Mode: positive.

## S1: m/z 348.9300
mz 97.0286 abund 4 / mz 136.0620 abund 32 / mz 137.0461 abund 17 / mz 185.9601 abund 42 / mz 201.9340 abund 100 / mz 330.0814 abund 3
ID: Reads as inorganic or metal-containing ion. RT 0.3 min.

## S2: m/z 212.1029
mz 96.0682 abund 14 / mz 109.0762 abund 100 = C6H9N2+ loss of C3H5NO3 / mz 110.0796 abund 2 / mz 124.0871 abund 3 / mz 126.1028 abund 9 = C6H12N3+ loss of C3H2O3 / mz 150.1030 abund 3 / mz 153.0660 abund 18 = C7H9N2O2+ (piece *C(Cc1cncn1C)C(=O)O) / mz 166.0978 abund 6 = C8H12N3O+ loss of CH2O2 / mz 168.1133 abund 17 = C8H14N3O+ loss of CO2 / mz 170.0925 abund 18 = C7H12N3O2+ loss of C2H2O / mz 194.0926 abund 9 = C9H12N3O2+ loss of H2O / mz 212.1033 abund 100 = C9H14N3O3+ (precursor)
ID: [M+H]+ of C9H13N3O3, probably N-Acetyl-3-methylhistidine, CC(=O)NC(Cc1cncn1C)C(=O)O. Class: Carboxylic acids and derivatives. RT 0.2 min.
Candidates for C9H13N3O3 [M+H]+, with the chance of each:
- N-Acetyl-3-methylhistidine, CC(=O)NC(Cc1cncn1C)C(=O)O (71%)
- N-Acetyl-1-methyl-histidine, CC(=O)NC(Cc1cn(C)cn1)C(=O)O (7%)
- none of these (22%)

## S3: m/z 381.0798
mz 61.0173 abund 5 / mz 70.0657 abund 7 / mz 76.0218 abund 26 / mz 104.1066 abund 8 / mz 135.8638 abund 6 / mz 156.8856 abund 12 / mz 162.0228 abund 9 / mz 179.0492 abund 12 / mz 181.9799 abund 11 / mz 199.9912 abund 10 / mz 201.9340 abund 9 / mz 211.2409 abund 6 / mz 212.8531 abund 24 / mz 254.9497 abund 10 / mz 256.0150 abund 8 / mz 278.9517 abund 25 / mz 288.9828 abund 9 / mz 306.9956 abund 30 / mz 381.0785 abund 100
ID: By mass alone: 104.1066 C5H14NO+, 70.0657 C4H8N+. Possible markers: 104.1066 (choline), 70.0657 (proline immonium). No formula scored well. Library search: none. RT 0.2 min.

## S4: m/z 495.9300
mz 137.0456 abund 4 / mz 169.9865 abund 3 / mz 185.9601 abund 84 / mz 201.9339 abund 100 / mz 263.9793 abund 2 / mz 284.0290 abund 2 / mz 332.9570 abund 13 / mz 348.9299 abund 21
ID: Reads as inorganic or metal-containing ion. RT 0.3 min.

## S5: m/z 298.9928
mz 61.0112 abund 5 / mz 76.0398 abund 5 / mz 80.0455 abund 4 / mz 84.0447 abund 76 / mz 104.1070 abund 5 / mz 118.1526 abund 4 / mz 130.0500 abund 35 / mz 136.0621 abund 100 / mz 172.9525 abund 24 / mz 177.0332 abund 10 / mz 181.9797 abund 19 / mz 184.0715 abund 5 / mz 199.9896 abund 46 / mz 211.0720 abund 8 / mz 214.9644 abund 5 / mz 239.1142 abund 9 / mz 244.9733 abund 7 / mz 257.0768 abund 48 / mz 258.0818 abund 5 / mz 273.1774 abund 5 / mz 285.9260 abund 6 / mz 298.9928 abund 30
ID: Ion formula probably C6H13KO9P+. This ion alone may not settle the call. Much of the strong signal is not assigned to this ion. RT 0.3 min.

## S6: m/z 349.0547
mz 97.0286 abund 13 = C5H5O2+ / mz 136.0619 abund 95 / mz 137.0460 abund 100 = C5H5N4O+ / mz 137.0664 abund 5 / mz 268.8911 abund 15
ID: Tentatively Inosine-5'-monophosphate, O=c1nc[nH]c2c1ncn2C1OC(COP(=O)(O)O)C(O)C1O (C10H13N4O8P, [M+H]+). Class: Purine nucleotides. RT 0.4 min.
Candidates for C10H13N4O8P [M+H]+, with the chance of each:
- Inosine-5'-monophosphate, O=c1nc[nH]c2c1ncn2C1OC(COP(=O)(O)O)C(O)C1O (66%)
- none of these (34%)

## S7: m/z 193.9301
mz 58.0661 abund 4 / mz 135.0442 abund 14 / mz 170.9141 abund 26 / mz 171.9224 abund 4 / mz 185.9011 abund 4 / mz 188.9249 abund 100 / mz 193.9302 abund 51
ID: Reads as inorganic or metal-containing ion. RT 0.3 min.

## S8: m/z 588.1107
mz 69.0341 abund 3 / mz 97.0287 abund 16 = C5H5O2+ / mz 103.9202 abund 2 / mz 136.0620 abund 100 = C5H6N5+ / mz 183.0579 abund 3 / mz 348.0692 abund 3 / mz 428.0375 abund 14 / mz 434.6753 abund 3 / mz 500.4715 abund 3
ID: [M+H]+ of C17H27N5O14P2; a weak lead is CCOC1OC(COP(=O)(O)OP(=O)(O)OCC2OC(n3cnc4c(N)ncnc43)C(O)C2O)C(O)C1O or something close to it. Class: Purine nucleotides. RT 0.3 min.
Candidates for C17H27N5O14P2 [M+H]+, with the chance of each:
- CCOC1OC(COP(=O)(O)OP(=O)(O)OCC2OC(n3cnc4c(N)ncnc43)C(O)C2O)C(O)C1O (70%)
- none of these (30%)

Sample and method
Species: Mus musculus
Instrument: Q Exactive
Preparation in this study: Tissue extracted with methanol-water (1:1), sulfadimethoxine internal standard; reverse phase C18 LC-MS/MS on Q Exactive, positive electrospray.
Extract: methanol-water (1:1)
Material: esophagus
Method: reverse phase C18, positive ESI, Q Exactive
Dataset: ABX 3D Mouse Plates 1-16
Repository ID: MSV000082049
